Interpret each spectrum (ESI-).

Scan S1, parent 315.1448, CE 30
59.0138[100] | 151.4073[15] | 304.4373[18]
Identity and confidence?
Tentative composition C15H23O7-. This scan alone may not settle the call. Retention 1655 s.

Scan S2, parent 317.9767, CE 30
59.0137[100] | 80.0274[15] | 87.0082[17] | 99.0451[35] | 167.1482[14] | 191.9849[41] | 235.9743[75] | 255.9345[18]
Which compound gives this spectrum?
Reads as salt cluster ion (C6H11NO8PNaK-). This scan alone may not settle the call. The spectrum may be mixed. Retention 1655 s.

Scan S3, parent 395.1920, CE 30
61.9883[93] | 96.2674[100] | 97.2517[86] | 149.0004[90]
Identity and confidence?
Tentative composition C17H31O10-. This ion alone may not settle the call. Much of the strong signal is not assigned to this ion. Retention 1654 s.

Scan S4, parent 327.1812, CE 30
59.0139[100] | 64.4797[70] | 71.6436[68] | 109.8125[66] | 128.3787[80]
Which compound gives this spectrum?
Tentative composition C17H27O6-. This scan alone may not settle the call. Much of the strong signal is not assigned to this ion. The spectrum may be mixed. Retention 1655 s.

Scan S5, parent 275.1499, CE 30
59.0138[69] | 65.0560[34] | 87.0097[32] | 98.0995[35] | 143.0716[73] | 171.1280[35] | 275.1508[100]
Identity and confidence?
C13H23O6-; most likely C13H24O6 as [M-H]-. No structure assigned. This scan alone may not settle the call. Retention 1655 s.

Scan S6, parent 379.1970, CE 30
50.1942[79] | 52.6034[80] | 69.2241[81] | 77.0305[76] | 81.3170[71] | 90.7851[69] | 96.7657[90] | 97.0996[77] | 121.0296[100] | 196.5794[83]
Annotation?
Tentative composition C17H31O9-. This scan alone may not settle the call. Much of the strong signal is not assigned to this ion. The spectrum may be mixed. Retention 1654 s.

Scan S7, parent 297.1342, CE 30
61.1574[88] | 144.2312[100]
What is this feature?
Tentative composition C15H21O6-. This scan alone may not settle the call. The spectrum may be mixed. Retention 1655 s.

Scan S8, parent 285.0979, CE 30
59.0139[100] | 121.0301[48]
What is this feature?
The ion is C13H17O7-. This scan alone may not settle the call. The spectrum may be mixed. Retention 1654 s.
Ranked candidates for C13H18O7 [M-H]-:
0.04 OCC(O)C(O)C(O)C1COC(c2ccc(O)cc2)O1
0.03 OCC1OC(c2ccc(O)cc2)OCC(O)C(O)C1O
0.03 OCC(O)C1OC(c2ccc(O)cc2)OC(CO)C1O
0.90 other

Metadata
Source: Caenorhabditis elegans
MS platform: Thermo Orbitrap ID-X Tribrid
Run details: genotype: wild type; material: whole worms (day 1 adults); time: day 1 adult; method: negative mode lipidomics, C18; medium: NGM plates with OP50, 51 mM NaCl; chromatography: Reversed phase; Thermo Accucore Vanquish C18+ UHPLC (100 x 2.1mm, 1.5um)
Dataset: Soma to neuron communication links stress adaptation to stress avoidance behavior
